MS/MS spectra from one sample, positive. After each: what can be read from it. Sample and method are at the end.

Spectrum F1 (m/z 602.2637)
m=217.132 h=100.00
m=116.073 h=60.64
m=245.126 h=51.17
m=257.093 h=47.80 <C14H13N2O3+>
m=337.232 h=33.94
m=167.082 h=33.42 <C8H11N2O2+>
m=360.186 h=32.91
m=120.079 h=30.59
m=340.133 h=30.32 <C15H22N3O4S+>
m=86.098 h=29.57
m=246.130 h=24.43
m=110.068 h=23.13
m=244.142 h=21.34
m=84.080 h=21.08 <C5H10N+>
m=487.198 h=20.57 <C27H27N4O5+ (C2H13NO2S lost)>
m=191.097 h=20.06
m=199.185 h=17.99
m=507.267 h=17.22
Annotation: Ion C29H40N5O7S+, likely [M+H]+ of C29H39N5O7S; structure open. A better scan would help confirm this. Estimated probability 0.91. Retention time: 3.2 min.
Candidates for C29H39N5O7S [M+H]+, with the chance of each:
CSCCC(NC(=O)C1CCC(=O)N1)C(=O)N1CCCC1C(=O)NC(Cc1ccccc1)C(=O)N1CCCC1C(=O)O (in silico) 20%
none of these 80%

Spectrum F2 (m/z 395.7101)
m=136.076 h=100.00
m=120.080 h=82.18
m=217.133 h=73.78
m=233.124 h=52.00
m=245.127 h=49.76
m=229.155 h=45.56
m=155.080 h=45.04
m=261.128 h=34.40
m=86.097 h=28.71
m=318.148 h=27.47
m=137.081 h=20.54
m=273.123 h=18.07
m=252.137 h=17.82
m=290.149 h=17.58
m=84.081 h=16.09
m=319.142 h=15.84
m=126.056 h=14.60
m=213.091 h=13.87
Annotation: Low-mass fragments fit 136.076 C8H10NO+, 120.080 C8H10N+, 86.097 C5H12N+, 84.081 C5H10N+. Retention time: 3.0 min.

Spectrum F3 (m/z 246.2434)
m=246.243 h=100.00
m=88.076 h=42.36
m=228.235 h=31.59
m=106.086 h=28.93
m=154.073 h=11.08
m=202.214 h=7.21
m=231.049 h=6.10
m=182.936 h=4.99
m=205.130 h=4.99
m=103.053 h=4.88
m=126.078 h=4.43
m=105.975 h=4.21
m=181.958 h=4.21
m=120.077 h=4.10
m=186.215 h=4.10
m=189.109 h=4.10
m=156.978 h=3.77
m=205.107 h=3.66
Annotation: Ion formula C14H32NO2+; adduct and structure open. Retention time: 3.6 min.

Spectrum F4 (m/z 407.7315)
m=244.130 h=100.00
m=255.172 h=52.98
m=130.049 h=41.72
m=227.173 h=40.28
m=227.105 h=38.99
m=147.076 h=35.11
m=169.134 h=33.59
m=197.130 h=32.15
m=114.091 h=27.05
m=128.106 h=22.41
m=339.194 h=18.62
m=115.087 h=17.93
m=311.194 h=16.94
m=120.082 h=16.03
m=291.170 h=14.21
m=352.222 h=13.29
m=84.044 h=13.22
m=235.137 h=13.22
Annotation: Low-mass fragments fit 169.134 C9H17N2O+, 147.076 C5H11N2O3+, 130.049 C5H8NO3+, 120.082 C8H10N+, 115.087 C5H11N2O+, 84.044 C4H6NO+. Retention time: 2.8 min.

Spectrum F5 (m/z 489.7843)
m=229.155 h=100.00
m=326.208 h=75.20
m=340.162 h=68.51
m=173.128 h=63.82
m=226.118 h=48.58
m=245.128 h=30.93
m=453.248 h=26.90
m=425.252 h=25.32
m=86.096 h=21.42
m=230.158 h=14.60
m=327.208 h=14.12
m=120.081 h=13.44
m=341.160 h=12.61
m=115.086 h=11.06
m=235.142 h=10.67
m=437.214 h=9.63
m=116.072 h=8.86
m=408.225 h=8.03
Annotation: Low-mass fragments fit 120.081 C8H10N+, 115.086 C5H11N2O+, 86.096 C5H12N+. Retention time: 2.8 min.

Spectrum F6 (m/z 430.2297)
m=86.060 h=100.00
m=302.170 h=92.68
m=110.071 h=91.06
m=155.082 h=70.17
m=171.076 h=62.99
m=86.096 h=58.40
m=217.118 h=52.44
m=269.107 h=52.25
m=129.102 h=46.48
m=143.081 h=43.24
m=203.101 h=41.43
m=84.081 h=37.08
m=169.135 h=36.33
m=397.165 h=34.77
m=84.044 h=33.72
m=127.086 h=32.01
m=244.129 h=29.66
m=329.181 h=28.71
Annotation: Low-mass fragments fit 171.076 C7H11N2O3+, 169.135 C9H17N2O+, 143.081 C6H11N2O2+, 129.102 C6H13N2O+, 86.096 C5H12N+, 86.060 C4H8NO+, 84.081 C5H10N+, 84.044 C4H6NO+. Retention time: 2.3 min.

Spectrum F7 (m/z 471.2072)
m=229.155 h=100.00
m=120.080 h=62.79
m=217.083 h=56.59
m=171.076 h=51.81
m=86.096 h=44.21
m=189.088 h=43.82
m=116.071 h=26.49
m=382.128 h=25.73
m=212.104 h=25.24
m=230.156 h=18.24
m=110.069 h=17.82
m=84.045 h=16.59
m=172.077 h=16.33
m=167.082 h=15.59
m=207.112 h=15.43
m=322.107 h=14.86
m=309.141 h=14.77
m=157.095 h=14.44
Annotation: Low-mass fragments fit 171.076 C7H11N2O3+, 120.080 C8H10N+, 116.071 C5H10NO2+, 86.096 C5H12N+, 84.045 C4H6NO+. Retention time: 2.9 min.

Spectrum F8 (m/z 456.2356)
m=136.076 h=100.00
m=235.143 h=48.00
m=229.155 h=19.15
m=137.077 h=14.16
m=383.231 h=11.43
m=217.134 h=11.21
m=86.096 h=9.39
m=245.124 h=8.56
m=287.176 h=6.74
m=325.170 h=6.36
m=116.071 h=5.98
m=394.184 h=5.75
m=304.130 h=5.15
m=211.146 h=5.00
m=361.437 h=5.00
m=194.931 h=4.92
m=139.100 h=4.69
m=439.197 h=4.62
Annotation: Low-mass fragments fit 136.076 C8H10NO+, 116.071 C5H10NO2+, 86.096 C5H12N+. Retention time: 3.1 min.

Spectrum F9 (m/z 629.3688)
m=183.147 h=100.00
m=211.144 h=79.93 <C11H19N2O2+>
m=328.225 h=60.40
m=155.081 h=57.67 <C7H11N2O2+>
m=245.129 h=50.49 <C14H17N2O2+>
m=129.102 h=48.75 <C6H13N2O+>
m=229.153 h=46.04
m=110.072 h=41.82 <C5H8N3+>
m=104.054 h=41.09
m=120.081 h=39.84 <C8H10N+>
m=86.097 h=39.36 <C5H12N+>
m=213.126 h=39.36 <C13H15N3+•>
m=217.133 h=34.40 <C13H17N2O+>
m=212.147 h=33.67
m=230.113 h=30.69 <C9H16N3O4+>
m=284.134 h=30.44 <C11H18N5O4+>
m=340.132 h=30.44 <C23H18NO2+>
m=157.098 h=28.22 <C7H13N2O2+>
Annotation: Best ion formula, uncertain: C32H49N6O7+. A better scan would help confirm this. Estimated probability 0.75. Retention time: 3.0 min.
Candidates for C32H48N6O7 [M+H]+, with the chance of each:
CCC(C)C(NC(=O)C1CCCN1C(=O)C(Cc1ccccc1)NC(=O)C1CCCN1C(=O)CN)C(=O)NC(C(=O)O)C(C)C 12%
none of these 88%

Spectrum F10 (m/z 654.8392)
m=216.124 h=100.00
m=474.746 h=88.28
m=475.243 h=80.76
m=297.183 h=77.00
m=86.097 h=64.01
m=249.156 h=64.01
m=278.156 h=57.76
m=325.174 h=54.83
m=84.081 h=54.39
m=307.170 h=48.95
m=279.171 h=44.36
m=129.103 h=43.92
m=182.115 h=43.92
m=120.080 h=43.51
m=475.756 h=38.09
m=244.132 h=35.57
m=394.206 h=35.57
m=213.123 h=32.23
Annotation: Low-mass fragments fit 86.097 C5H12N+, 84.081 C5H10N+. Retention time: 3.0 min.

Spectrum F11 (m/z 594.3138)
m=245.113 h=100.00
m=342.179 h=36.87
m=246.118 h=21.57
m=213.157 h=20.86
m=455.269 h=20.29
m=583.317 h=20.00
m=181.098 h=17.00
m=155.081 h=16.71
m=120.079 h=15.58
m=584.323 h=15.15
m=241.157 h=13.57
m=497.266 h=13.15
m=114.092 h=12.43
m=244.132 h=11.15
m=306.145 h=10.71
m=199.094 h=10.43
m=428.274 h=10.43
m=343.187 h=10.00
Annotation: Low-mass fragments fit 114.092 C6H12NO+. Retention time: 3.4 min.

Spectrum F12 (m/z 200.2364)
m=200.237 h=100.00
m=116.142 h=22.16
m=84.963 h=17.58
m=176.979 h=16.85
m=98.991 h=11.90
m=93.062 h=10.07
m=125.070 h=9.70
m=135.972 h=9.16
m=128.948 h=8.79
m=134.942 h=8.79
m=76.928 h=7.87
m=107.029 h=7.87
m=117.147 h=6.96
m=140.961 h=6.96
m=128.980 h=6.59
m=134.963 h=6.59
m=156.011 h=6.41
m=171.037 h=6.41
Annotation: Best ion formula, uncertain: C13H30N+. A better scan would help confirm this. Retention time: 3.8 min.

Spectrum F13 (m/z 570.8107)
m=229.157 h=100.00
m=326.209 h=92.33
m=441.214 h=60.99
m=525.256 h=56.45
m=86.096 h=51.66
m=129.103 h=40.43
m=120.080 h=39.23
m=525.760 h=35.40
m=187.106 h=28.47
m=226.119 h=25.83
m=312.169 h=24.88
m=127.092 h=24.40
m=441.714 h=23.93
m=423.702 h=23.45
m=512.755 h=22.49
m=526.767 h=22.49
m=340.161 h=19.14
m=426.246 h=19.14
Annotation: Low-mass fragments fit 129.103 C6H13N2O+, 86.096 C5H12N+. Retention time: 2.9 min.

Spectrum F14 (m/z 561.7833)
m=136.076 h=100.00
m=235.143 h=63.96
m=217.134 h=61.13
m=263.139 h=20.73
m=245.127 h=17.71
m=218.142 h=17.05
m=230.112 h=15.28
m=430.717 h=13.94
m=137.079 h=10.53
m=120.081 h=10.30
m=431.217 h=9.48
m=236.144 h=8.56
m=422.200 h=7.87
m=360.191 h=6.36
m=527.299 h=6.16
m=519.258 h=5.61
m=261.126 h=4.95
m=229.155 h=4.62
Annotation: Low-mass fragments fit 136.076 C8H10NO+, 120.081 C8H10N+. Retention time: 2.9 min.

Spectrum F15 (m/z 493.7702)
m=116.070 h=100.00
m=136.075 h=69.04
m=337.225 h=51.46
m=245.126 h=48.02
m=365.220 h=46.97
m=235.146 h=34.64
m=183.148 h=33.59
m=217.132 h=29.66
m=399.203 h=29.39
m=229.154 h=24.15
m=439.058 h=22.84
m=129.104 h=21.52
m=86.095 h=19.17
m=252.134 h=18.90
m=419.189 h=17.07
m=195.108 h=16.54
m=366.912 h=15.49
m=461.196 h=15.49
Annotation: Low-mass fragments fit 116.070 C5H10NO2+. Retention time: 3.1 min.

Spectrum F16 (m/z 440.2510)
m=244.129 h=100.00 <C10H18N3O4+ (C10H16N2O2 lost)>
m=357.181 h=78.27
m=86.096 h=75.68 <C5H12N+>
m=120.081 h=59.52 <C8H10N+>
m=229.156 h=43.26 <C14H19N3+•>
m=110.071 h=41.38 <C5H8N3+>
m=230.136 h=39.38
m=84.081 h=35.50 <C5H10N+>
m=164.106 h=34.69 <C10H14NO+>
m=212.131 h=32.50 <C14H16N2+•>
m=183.150 h=26.71 <C10H19N2O+>
m=166.085 h=25.73 <C7H10N4O+•>
m=129.099 h=24.33
m=147.075 h=24.23
m=116.069 h=22.73
m=130.050 h=20.34 <C5H8NO3+>
m=405.205 h=19.74
m=169.131 h=19.54
Annotation: Best ion formula, uncertain: C20H34N5O6+. A better scan would help confirm this. Estimated probability 0.72. Retention time: 2.5 min.
Candidates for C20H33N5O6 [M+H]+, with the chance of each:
CC(C)CC(NC(=O)C1CCCN1C(=O)CN)C(=O)NCC(=O)N1CCCC1C(=O)O 24%
CCC(C)C(NC(=O)C1CCCN1C(=O)CN)C(=O)NCC(=O)N1CCCC1C(=O)O 9%
none of these 67%

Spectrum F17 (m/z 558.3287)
m=263.139 h=100.00 <C14H19N2O3+>
m=360.192 h=79.05 <C19H26N3O4+ (C10H18N2O2 lost)>
m=361.196 h=19.34
m=264.142 h=16.25
m=171.149 h=8.29 <C9H19N2O+>
m=126.054 h=5.81 <C6H8NO2+>
m=195.112 h=4.78 <C10H15N2O2+>
m=199.144 h=4.31 <C10H19N2O2+>
Annotation: Likely CC(C)C(N)C(=O)NC(C(=O)N1CCCC1C(=O)N1CCCC1C(=O)NC(Cc1ccccc1)C(=O)O)C(C)C or a close isomer (C29H43N5O6, [M+H]+). Estimated probability 0.78. Retention time: 2.7 min.
Candidates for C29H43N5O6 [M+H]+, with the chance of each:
CC(C)C(N)C(=O)NC(C(=O)N1CCCC1C(=O)N1CCCC1C(=O)NC(Cc1ccccc1)C(=O)O)C(C)C 78%
none of these 22%

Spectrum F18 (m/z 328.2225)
m=229.155 h=100.00 <C11H21N2O3+ (C5H9NO lost)>
m=169.134 h=96.53 <C9H17N2O+ (C7H13NO3 lost)>
m=86.096 h=50.88 <C5H12N+>
m=136.075 h=36.67 <C8H10NO+ (C8H20N2O3 lost)>
m=197.127 h=21.98 <C10H17N2O2+ (C6H13NO2 lost)>
m=183.149 h=21.83 <C10H19N2O+ (C6H11NO3 lost)>
m=185.163 h=20.25
m=231.171 h=20.13 <C11H23N2O3+ (C5H7NO lost)>
m=116.071 h=16.11 <C5H10NO2+>
m=215.138 h=13.83 <C10H19N2O3+ (C6H11NO lost)>
m=244.128 h=13.42 <C10H18N3O4+ (C6H12 lost)>
m=130.049 h=11.98
m=244.164 h=10.35 <C11H22N3O3+ (C5H8O lost)>
m=120.080 h=10.33 <C8H10N+>
m=147.076 h=9.93 <C5H11N2O3+ (C11H19NO lost)>
m=230.156 h=9.70
m=147.112 h=9.62 <C6H15N2O2+ (C10H15NO2 lost)>
m=84.079 h=9.44
Annotation: Ion C16H30N3O4+, likely [M+H]+ of C16H29N3O4; structure open. Estimated probability 0.95. Retention time: 2.5 min.
Candidates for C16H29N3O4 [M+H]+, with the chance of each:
Diprotin B, CC(C)CC(NC(=O)C1CCCN1C(=O)C(N)C(C)C)C(=O)O 30%
CCC(C)C(NC(=O)C1CCCN1C(=O)C(N)C(C)C)C(=O)O 30%
none of these 40%

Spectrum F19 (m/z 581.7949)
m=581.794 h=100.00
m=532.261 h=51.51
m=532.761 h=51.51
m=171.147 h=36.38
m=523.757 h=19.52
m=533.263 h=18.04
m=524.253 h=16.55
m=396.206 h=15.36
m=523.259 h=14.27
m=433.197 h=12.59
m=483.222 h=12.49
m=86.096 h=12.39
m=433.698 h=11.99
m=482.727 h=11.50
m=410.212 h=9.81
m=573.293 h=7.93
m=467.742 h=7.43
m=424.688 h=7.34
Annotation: Low-mass fragments fit 86.096 C5H12N+. Retention time: 3.1 min.

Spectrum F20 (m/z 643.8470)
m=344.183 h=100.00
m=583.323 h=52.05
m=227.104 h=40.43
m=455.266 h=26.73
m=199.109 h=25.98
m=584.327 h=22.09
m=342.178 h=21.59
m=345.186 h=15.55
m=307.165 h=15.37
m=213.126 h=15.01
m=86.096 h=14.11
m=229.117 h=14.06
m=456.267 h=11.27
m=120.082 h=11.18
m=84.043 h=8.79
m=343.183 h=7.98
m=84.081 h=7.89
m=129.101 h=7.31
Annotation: Low-mass fragments fit 86.096 C5H12N+, 84.081 C5H10N+. Retention time: 3.0 min.

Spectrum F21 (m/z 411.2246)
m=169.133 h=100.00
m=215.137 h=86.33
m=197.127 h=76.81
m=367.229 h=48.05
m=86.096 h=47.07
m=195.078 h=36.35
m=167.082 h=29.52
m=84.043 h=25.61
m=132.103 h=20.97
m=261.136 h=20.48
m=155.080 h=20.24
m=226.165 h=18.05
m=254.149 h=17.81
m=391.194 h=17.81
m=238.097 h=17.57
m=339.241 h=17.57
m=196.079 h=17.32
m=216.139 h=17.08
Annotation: Best ion formula, uncertain: C19H31N4O6+. A better scan would help confirm this. Retention time: 2.9 min.

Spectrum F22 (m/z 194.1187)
m=135.043 h=100.00 <C8H7O2+ (C3H9N lost)>
m=107.049 h=75.73 <C7H7O+ (C4H9NO lost)>
m=105.044 h=18.32
m=194.118 h=16.15 <C11H16NO2+ precursor>
m=136.045 h=10.58
m=108.050 h=10.45
m=84.960 h=7.06
m=122.020 h=7.06
m=115.954 h=6.38
m=125.966 h=5.97
m=78.996 h=5.29
m=155.083 h=4.75
m=99.949 h=4.34
m=165.118 h=4.21
Annotation: Ion formula C11H16NO2+; adduct and structure open. A better scan would help confirm this. Estimated probability 0.95. Retention time: 3.9 min.

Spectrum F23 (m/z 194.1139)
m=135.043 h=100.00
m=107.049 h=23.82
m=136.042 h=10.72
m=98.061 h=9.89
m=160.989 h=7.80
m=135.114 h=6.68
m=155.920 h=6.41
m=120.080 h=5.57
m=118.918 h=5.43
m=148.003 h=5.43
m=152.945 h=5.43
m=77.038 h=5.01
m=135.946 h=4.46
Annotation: Low-mass fragments fit 120.080 C8H10N+. Retention time: 3.9 min.

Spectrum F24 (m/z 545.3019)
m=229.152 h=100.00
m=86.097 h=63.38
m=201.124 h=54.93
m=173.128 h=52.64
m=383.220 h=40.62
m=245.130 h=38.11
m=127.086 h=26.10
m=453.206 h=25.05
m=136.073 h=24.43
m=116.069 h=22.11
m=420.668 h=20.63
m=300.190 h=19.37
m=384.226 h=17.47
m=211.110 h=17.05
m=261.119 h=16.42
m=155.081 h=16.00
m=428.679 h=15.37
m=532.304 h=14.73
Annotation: Low-mass fragments fit 86.097 C5H12N+. Retention time: 3.3 min.

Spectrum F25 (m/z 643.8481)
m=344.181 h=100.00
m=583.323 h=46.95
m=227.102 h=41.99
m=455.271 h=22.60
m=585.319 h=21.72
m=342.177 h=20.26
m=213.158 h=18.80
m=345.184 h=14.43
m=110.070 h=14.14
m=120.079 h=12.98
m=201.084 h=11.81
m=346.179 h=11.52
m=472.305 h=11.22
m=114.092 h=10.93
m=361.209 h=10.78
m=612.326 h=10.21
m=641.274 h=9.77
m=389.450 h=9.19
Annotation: Low-mass fragments fit 114.092 C6H12NO+, 110.070 C5H8N3+. Retention time: 3.6 min.

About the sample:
Acquired on: maXis
Study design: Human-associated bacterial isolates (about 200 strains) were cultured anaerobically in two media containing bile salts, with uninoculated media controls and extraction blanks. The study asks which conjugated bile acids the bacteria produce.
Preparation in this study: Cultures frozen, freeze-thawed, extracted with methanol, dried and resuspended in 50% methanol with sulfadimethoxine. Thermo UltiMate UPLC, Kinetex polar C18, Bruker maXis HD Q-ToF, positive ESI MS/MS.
Time: 72 h anaerobic incubation
Medium: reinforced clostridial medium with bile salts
Run type: medium control
Extract: methanol
Strain: Enterococcus faecalis ERV103
Method: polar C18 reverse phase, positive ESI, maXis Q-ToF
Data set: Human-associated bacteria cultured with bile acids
